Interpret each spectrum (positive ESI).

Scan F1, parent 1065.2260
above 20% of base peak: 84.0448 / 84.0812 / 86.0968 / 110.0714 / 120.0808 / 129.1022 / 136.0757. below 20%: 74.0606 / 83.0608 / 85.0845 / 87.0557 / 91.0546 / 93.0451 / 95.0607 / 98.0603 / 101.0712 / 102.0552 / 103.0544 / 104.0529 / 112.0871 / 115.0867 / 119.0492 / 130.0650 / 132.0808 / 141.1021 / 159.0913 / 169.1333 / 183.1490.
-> Fragments with one fitting formula: 159.0913 C10H11N2+, 132.0808 C9H10N+, 130.0650 C9H8N+, 120.0808 C8H10N+, 115.0867 C5H11N2O+, 112.0871 C5H10N3+, 110.0714 C5H8N3+, 103.0544 C8H7+, 102.0552 C4H8NO2+, 101.0712 C4H9N2O+, 93.0451 C5H5N2+, 91.0546 C7H7+, 87.0557 C3H7N2O+, 86.0968 C5H12N+, 84.0812 C5H10N+, 84.0448 C4H6NO+, 83.0608 C4H7N2+, 74.0606 C3H8NO+. Possible markers: 159.0913 (tryptophan immonium), 120.0808 (phenylalanine immonium), 110.0714 (histidine immonium). RT 2.5 min.

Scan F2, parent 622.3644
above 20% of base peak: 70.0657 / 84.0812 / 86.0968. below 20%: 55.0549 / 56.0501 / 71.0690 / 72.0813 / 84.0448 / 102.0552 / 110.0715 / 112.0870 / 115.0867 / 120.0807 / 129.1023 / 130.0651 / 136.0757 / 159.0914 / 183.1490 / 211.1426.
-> Fragments with one fitting formula: 159.0914 C10H11N2+, 120.0807 C8H10N+, 110.0715 C5H8N3+, 86.0968 C5H12N+, 84.0812 C5H10N+, 84.0448 C4H6NO+, 72.0813 C4H10N+, 70.0657 C4H8N+. Possible markers: 84.0812 (lysine or pipecolate immonium), 70.0657 (proline immonium). RT 2.5 min.

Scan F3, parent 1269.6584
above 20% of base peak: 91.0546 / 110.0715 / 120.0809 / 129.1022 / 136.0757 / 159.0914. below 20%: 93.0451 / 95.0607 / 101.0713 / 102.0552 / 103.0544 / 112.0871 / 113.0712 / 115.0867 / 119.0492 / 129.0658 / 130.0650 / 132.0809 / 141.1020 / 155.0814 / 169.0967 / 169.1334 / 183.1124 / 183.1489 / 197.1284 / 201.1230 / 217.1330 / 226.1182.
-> Fragments with one fitting formula: 159.0914 C10H11N2+, 132.0809 C9H10N+, 130.0650 C9H8N+, 129.0658 C5H9N2O2+, 120.0809 C8H10N+, 115.0867 C5H11N2O+, 113.0712 C5H9N2O+, 112.0871 C5H10N3+, 110.0715 C5H8N3+, 103.0544 C8H7+, 102.0552 C4H8NO2+, 101.0713 C4H9N2O+, 95.0607 C5H7N2+, 93.0451 C5H5N2+, 91.0546 C7H7+. Possible markers: 159.0914 (tryptophan immonium), 120.0809 (phenylalanine immonium), 110.0715 (histidine immonium). RT 2.5 min.

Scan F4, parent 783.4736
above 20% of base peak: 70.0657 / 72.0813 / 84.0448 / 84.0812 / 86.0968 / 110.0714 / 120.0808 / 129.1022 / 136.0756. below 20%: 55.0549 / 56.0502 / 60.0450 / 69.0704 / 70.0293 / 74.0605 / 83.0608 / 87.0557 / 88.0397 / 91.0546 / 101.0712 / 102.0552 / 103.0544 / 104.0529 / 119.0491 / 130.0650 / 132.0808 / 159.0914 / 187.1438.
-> Fragments with one fitting formula: 159.0914 C10H11N2+, 132.0808 C9H10N+, 130.0650 C9H8N+, 120.0808 C8H10N+, 110.0714 C5H8N3+, 103.0544 C8H7+, 101.0712 C4H9N2O+, 91.0546 C7H7+, 88.0397 C3H6NO2+, 87.0557 C3H7N2O+, 86.0968 C5H12N+, 84.0812 C5H10N+, 84.0448 C4H6NO+, 83.0608 C4H7N2+, 74.0605 C3H8NO+, 72.0813 C4H10N+, 70.0657 C4H8N+, 69.0704 C5H9+, 56.0502 C3H6N+, 55.0549 C4H7+. Possible markers: 120.0808 (phenylalanine immonium), 110.0714 (histidine immonium), 91.0546 (benzyl or tropylium). RT 2.5 min.

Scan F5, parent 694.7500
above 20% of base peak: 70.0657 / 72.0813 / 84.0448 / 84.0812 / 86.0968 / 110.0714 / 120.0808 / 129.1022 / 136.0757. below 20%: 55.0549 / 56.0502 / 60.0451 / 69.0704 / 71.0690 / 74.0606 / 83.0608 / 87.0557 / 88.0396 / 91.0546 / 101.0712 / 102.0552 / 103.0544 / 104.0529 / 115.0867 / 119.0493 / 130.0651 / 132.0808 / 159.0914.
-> Fragments with one fitting formula: 159.0914 C10H11N2+, 130.0651 C9H8N+, 120.0808 C8H10N+, 110.0714 C5H8N3+, 103.0544 C8H7+, 102.0552 C4H8NO2+, 91.0546 C7H7+, 87.0557 C3H7N2O+, 86.0968 C5H12N+, 84.0812 C5H10N+, 84.0448 C4H6NO+, 83.0608 C4H7N2+, 74.0606 C3H8NO+, 72.0813 C4H10N+, 70.0657 C4H8N+, 69.0704 C5H9+, 60.0451 C2H6NO+, 56.0502 C3H6N+, 55.0549 C4H7+. Possible markers: 120.0808 (phenylalanine immonium), 110.0714 (histidine immonium), 86.0968 (leucine or isoleucine immonium). RT 2.5 min.

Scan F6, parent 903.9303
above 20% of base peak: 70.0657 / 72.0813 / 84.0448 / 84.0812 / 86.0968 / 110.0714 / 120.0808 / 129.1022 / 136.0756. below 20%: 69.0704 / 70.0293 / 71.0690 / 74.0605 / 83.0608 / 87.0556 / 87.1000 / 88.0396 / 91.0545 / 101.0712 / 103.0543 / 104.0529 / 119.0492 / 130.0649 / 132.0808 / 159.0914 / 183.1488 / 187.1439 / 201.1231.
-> Fragments with one fitting formula: 159.0914 C10H11N2+, 132.0808 C9H10N+, 130.0649 C9H8N+, 120.0808 C8H10N+, 110.0714 C5H8N3+, 103.0543 C8H7+, 101.0712 C4H9N2O+, 91.0545 C7H7+, 88.0396 C3H6NO2+, 87.0556 C3H7N2O+, 86.0968 C5H12N+, 84.0812 C5H10N+, 84.0448 C4H6NO+, 83.0608 C4H7N2+, 74.0605 C3H8NO+, 72.0813 C4H10N+, 70.0657 C4H8N+. Possible markers: 159.0914 (tryptophan immonium), 120.0808 (phenylalanine immonium), 110.0714 (histidine immonium). RT 2.5 min.

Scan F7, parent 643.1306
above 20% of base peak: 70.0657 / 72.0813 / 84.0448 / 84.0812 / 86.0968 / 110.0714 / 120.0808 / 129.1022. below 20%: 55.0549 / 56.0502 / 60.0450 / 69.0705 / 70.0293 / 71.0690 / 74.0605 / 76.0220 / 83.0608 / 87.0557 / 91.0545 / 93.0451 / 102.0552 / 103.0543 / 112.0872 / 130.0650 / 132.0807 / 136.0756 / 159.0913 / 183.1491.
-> Fragments with one fitting formula: 159.0913 C10H11N2+, 132.0807 C9H10N+, 130.0650 C9H8N+, 120.0808 C8H10N+, 110.0714 C5H8N3+, 102.0552 C4H8NO2+, 91.0545 C7H7+, 86.0968 C5H12N+, 84.0812 C5H10N+, 84.0448 C4H6NO+, 83.0608 C4H7N2+, 74.0605 C3H8NO+, 72.0813 C4H10N+, 70.0657 C4H8N+, 60.0450 C2H6NO+, 56.0502 C3H6N+, 55.0549 C4H7+. Possible markers: 120.0808 (phenylalanine immonium), 110.0714 (histidine immonium), 86.0968 (leucine or isoleucine immonium). RT 2.5 min.

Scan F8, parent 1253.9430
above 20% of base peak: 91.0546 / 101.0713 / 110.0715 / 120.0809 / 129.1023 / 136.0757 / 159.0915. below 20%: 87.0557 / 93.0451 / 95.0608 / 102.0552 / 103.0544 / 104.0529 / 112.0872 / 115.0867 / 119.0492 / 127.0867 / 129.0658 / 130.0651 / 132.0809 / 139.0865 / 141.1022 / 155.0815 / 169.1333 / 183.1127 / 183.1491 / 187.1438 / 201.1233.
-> Fragments with one fitting formula: 159.0915 C10H11N2+, 132.0809 C9H10N+, 130.0651 C9H8N+, 129.0658 C5H9N2O2+, 120.0809 C8H10N+, 115.0867 C5H11N2O+, 112.0872 C5H10N3+, 110.0715 C5H8N3+, 103.0544 C8H7+, 102.0552 C4H8NO2+, 101.0713 C4H9N2O+, 95.0608 C5H7N2+, 93.0451 C5H5N2+, 91.0546 C7H7+, 87.0557 C3H7N2O+. Possible markers: 159.0915 (tryptophan immonium), 130.0651 (indole methylene), 120.0809 (phenylalanine immonium). RT 2.5 min.

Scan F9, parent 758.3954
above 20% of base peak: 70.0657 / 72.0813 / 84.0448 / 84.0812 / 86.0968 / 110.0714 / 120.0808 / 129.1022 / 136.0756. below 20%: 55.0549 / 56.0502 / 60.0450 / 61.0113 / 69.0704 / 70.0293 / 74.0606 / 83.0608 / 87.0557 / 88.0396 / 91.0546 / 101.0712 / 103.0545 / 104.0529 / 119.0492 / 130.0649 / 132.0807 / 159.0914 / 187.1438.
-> Fragments with one fitting formula: 159.0914 C10H11N2+, 132.0807 C9H10N+, 130.0649 C9H8N+, 120.0808 C8H10N+, 110.0714 C5H8N3+, 103.0545 C8H7+, 101.0712 C4H9N2O+, 91.0546 C7H7+, 88.0396 C3H6NO2+, 87.0557 C3H7N2O+, 86.0968 C5H12N+, 84.0812 C5H10N+, 84.0448 C4H6NO+, 83.0608 C4H7N2+, 74.0606 C3H8NO+, 72.0813 C4H10N+, 70.0657 C4H8N+, 70.0293 C3H4NO+, 69.0704 C5H9+, 60.0450 C2H6NO+, 56.0502 C3H6N+, 55.0549 C4H7+. Possible markers: 120.0808 (phenylalanine immonium), 110.0714 (histidine immonium), 91.0546 (benzyl or tropylium). RT 2.5 min.

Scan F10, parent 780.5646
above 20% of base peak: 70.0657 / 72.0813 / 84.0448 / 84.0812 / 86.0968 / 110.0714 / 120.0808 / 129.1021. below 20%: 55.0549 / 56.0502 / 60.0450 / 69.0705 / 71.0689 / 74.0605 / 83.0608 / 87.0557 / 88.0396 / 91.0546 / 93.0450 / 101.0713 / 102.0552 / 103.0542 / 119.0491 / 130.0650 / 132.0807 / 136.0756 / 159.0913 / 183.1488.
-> Fragments with one fitting formula: 159.0913 C10H11N2+, 132.0807 C9H10N+, 130.0650 C9H8N+, 120.0808 C8H10N+, 110.0714 C5H8N3+, 102.0552 C4H8NO2+, 91.0546 C7H7+, 87.0557 C3H7N2O+, 86.0968 C5H12N+, 84.0812 C5H10N+, 84.0448 C4H6NO+, 83.0608 C4H7N2+, 74.0605 C3H8NO+, 72.0813 C4H10N+, 70.0657 C4H8N+, 60.0450 C2H6NO+, 56.0502 C3H6N+, 55.0549 C4H7+. Possible markers: 120.0808 (phenylalanine immonium), 110.0714 (histidine immonium), 86.0968 (leucine or isoleucine immonium). RT 2.5 min.

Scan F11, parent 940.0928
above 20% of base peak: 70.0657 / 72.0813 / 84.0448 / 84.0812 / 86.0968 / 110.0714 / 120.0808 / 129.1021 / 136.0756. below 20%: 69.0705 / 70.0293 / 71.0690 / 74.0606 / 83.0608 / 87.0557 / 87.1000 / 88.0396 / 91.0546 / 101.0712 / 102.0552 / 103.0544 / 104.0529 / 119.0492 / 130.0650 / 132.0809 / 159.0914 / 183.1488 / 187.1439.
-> Fragments with one fitting formula: 159.0914 C10H11N2+, 132.0809 C9H10N+, 130.0650 C9H8N+, 120.0808 C8H10N+, 110.0714 C5H8N3+, 103.0544 C8H7+, 101.0712 C4H9N2O+, 91.0546 C7H7+, 87.0557 C3H7N2O+, 86.0968 C5H12N+, 84.0812 C5H10N+, 84.0448 C4H6NO+, 83.0608 C4H7N2+, 74.0606 C3H8NO+, 72.0813 C4H10N+, 70.0657 C4H8N+. Possible markers: 159.0914 (tryptophan immonium), 120.0808 (phenylalanine immonium), 110.0714 (histidine immonium). RT 2.5 min.

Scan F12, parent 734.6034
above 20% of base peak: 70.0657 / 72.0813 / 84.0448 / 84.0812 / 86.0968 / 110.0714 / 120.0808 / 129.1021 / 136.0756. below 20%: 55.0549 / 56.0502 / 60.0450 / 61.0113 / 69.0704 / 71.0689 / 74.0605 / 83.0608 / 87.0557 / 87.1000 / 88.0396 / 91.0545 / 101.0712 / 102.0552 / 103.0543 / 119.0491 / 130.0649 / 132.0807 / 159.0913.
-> Fragments with one fitting formula: 159.0913 C10H11N2+, 132.0807 C9H10N+, 130.0649 C9H8N+, 120.0808 C8H10N+, 110.0714 C5H8N3+, 103.0543 C8H7+, 102.0552 C4H8NO2+, 101.0712 C4H9N2O+, 91.0545 C7H7+, 88.0396 C3H6NO2+, 87.0557 C3H7N2O+, 86.0968 C5H12N+, 84.0812 C5H10N+, 84.0448 C4H6NO+, 83.0608 C4H7N2+, 74.0605 C3H8NO+, 72.0813 C4H10N+, 70.0657 C4H8N+, 69.0704 C5H9+, 60.0450 C2H6NO+, 56.0502 C3H6N+, 55.0549 C4H7+. Possible markers: 120.0808 (phenylalanine immonium), 110.0714 (histidine immonium), 86.0968 (leucine or isoleucine immonium). RT 2.5 min.

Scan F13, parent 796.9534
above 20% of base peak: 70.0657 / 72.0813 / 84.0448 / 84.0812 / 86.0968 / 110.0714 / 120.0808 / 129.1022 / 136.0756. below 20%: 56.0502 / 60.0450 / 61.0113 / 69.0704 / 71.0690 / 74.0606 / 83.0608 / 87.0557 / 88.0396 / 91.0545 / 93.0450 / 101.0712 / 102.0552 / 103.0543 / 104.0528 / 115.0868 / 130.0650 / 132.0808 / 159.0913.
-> Fragments with one fitting formula: 159.0913 C10H11N2+, 130.0650 C9H8N+, 120.0808 C8H10N+, 110.0714 C5H8N3+, 103.0543 C8H7+, 102.0552 C4H8NO2+, 101.0712 C4H9N2O+, 91.0545 C7H7+, 87.0557 C3H7N2O+, 86.0968 C5H12N+, 84.0812 C5H10N+, 84.0448 C4H6NO+, 83.0608 C4H7N2+, 74.0606 C3H8NO+, 72.0813 C4H10N+, 70.0657 C4H8N+, 69.0704 C5H9+, 60.0450 C2H6NO+, 56.0502 C3H6N+. Possible markers: 120.0808 (phenylalanine immonium), 110.0714 (histidine immonium), 86.0968 (leucine or isoleucine immonium). RT 2.5 min.

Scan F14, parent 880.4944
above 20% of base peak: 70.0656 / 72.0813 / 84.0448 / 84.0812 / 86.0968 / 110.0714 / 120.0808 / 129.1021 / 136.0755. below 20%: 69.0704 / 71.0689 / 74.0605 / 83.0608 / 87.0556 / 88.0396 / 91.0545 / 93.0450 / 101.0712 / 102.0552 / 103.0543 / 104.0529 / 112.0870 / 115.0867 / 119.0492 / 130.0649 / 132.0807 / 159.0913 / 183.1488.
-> Fragments with one fitting formula: 159.0913 C10H11N2+, 132.0807 C9H10N+, 130.0649 C9H8N+, 120.0808 C8H10N+, 110.0714 C5H8N3+, 103.0543 C8H7+, 102.0552 C4H8NO2+, 101.0712 C4H9N2O+, 91.0545 C7H7+, 87.0556 C3H7N2O+, 86.0968 C5H12N+, 84.0812 C5H10N+, 84.0448 C4H6NO+, 83.0608 C4H7N2+, 74.0605 C3H8NO+, 72.0813 C4H10N+, 70.0656 C4H8N+. Possible markers: 120.0808 (phenylalanine immonium), 110.0714 (histidine immonium), 86.0968 (leucine or isoleucine immonium). RT 2.5 min.

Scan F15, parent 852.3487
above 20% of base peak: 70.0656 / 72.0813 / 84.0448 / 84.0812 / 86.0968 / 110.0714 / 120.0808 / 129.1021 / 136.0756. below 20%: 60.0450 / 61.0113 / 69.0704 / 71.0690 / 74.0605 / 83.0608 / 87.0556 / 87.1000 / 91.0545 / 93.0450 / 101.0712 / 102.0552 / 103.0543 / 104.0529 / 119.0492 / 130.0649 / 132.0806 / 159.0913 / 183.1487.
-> Fragments with one fitting formula: 159.0913 C10H11N2+, 130.0649 C9H8N+, 120.0808 C8H10N+, 110.0714 C5H8N3+, 103.0543 C8H7+, 102.0552 C4H8NO2+, 101.0712 C4H9N2O+, 93.0450 C5H5N2+, 91.0545 C7H7+, 87.0556 C3H7N2O+, 86.0968 C5H12N+, 84.0812 C5H10N+, 84.0448 C4H6NO+, 83.0608 C4H7N2+, 74.0605 C3H8NO+, 72.0813 C4H10N+, 70.0656 C4H8N+. Possible markers: 120.0808 (phenylalanine immonium), 110.0714 (histidine immonium), 86.0968 (leucine or isoleucine immonium). RT 2.5 min.

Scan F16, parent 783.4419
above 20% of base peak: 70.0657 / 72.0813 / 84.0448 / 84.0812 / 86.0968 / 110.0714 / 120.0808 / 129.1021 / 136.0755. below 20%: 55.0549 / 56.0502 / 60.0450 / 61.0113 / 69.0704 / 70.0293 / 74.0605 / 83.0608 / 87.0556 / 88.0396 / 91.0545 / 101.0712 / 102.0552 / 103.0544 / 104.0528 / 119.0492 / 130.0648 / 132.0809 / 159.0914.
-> Fragments with one fitting formula: 159.0914 C10H11N2+, 130.0648 C9H8N+, 120.0808 C8H10N+, 110.0714 C5H8N3+, 103.0544 C8H7+, 102.0552 C4H8NO2+, 101.0712 C4H9N2O+, 91.0545 C7H7+, 88.0396 C3H6NO2+, 87.0556 C3H7N2O+, 86.0968 C5H12N+, 84.0812 C5H10N+, 84.0448 C4H6NO+, 83.0608 C4H7N2+, 74.0605 C3H8NO+, 72.0813 C4H10N+, 70.0657 C4H8N+, 70.0293 C3H4NO+, 69.0704 C5H9+, 60.0450 C2H6NO+, 56.0502 C3H6N+, 55.0549 C4H7+. Possible markers: 120.0808 (phenylalanine immonium), 110.0714 (histidine immonium), 86.0968 (leucine or isoleucine immonium). RT 2.5 min.

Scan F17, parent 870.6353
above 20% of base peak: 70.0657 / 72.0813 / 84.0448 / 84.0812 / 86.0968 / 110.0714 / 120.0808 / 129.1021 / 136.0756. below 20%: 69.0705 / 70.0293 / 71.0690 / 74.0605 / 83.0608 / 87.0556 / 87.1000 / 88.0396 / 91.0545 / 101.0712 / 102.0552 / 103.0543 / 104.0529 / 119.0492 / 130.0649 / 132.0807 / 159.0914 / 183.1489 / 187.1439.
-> Fragments with one fitting formula: 159.0914 C10H11N2+, 132.0807 C9H10N+, 130.0649 C9H8N+, 120.0808 C8H10N+, 110.0714 C5H8N3+, 103.0543 C8H7+, 102.0552 C4H8NO2+, 101.0712 C4H9N2O+, 91.0545 C7H7+, 87.0556 C3H7N2O+, 86.0968 C5H12N+, 84.0812 C5H10N+, 84.0448 C4H6NO+, 83.0608 C4H7N2+, 74.0605 C3H8NO+, 72.0813 C4H10N+, 70.0657 C4H8N+. Possible markers: 120.0808 (phenylalanine immonium), 110.0714 (histidine immonium), 86.0968 (leucine or isoleucine immonium). RT 2.5 min.

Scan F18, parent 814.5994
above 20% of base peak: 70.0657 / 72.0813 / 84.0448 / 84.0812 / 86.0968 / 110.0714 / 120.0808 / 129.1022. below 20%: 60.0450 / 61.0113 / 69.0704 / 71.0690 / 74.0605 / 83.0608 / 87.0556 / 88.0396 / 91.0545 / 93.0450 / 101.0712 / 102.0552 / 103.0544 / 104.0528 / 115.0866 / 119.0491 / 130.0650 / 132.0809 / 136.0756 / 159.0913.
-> Fragments with one fitting formula: 159.0913 C10H11N2+, 130.0650 C9H8N+, 120.0808 C8H10N+, 110.0714 C5H8N3+, 103.0544 C8H7+, 102.0552 C4H8NO2+, 101.0712 C4H9N2O+, 91.0545 C7H7+, 87.0556 C3H7N2O+, 86.0968 C5H12N+, 84.0812 C5H10N+, 84.0448 C4H6NO+, 83.0608 C4H7N2+, 74.0605 C3H8NO+, 72.0813 C4H10N+, 70.0657 C4H8N+, 69.0704 C5H9+. Possible markers: 120.0808 (phenylalanine immonium), 110.0714 (histidine immonium), 86.0968 (leucine or isoleucine immonium). RT 2.5 min.

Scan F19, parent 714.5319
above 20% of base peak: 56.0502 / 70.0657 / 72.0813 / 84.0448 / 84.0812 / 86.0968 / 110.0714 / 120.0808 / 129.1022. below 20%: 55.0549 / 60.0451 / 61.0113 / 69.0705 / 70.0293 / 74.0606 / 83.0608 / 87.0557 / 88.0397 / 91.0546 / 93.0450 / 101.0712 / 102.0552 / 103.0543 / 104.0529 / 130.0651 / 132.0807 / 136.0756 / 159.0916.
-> Fragments with one fitting formula: 159.0916 C10H11N2+, 130.0651 C9H8N+, 120.0808 C8H10N+, 110.0714 C5H8N3+, 103.0543 C8H7+, 102.0552 C4H8NO2+, 101.0712 C4H9N2O+, 91.0546 C7H7+, 88.0397 C3H6NO2+, 87.0557 C3H7N2O+, 86.0968 C5H12N+, 84.0812 C5H10N+, 84.0448 C4H6NO+, 83.0608 C4H7N2+, 74.0606 C3H8NO+, 72.0813 C4H10N+, 70.0657 C4H8N+, 69.0705 C5H9+, 60.0451 C2H6NO+, 56.0502 C3H6N+, 55.0549 C4H7+. Possible markers: 120.0808 (phenylalanine immonium), 110.0714 (histidine immonium), 86.0968 (leucine or isoleucine immonium). RT 2.5 min.

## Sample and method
Sample origin: Mus musculus
Mass spectrometer: Q Exactive Plus
Time: 17 days after infection
Health: acute Chagas disease
Strain: C3H/HeJ
Material: liver
Treatment: infected, benznidazole
Method: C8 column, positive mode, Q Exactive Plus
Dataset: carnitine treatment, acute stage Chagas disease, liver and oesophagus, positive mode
